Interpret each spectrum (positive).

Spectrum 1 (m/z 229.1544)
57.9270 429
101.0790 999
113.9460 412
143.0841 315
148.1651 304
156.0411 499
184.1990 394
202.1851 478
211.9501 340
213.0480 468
Tentative composition C11H21N2O3+. A better scan would help confirm this. Some main peaks are unassigned, so the spectrum may be mixed. Observed at 3215 s.

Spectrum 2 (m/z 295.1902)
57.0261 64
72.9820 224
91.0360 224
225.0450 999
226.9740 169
Reads as siloxane background ion. A better scan would help confirm this. Estimated probability 0.93. Observed at 3215 s.

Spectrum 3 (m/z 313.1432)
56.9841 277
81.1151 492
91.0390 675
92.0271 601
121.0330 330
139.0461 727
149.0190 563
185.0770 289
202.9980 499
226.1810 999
Tentative composition C19H21O4+. Some main peaks are unassigned, so the spectrum may be mixed. Observed at 3216 s.

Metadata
Organism or sample type: Homo sapiens
Acquired on: Orbitrap Eclipse
Sample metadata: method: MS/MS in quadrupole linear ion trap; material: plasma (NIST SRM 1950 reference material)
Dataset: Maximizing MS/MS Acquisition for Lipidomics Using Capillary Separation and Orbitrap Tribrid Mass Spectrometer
Keywords: lipidomics, nanoLC, tribrid instrument
MassIVE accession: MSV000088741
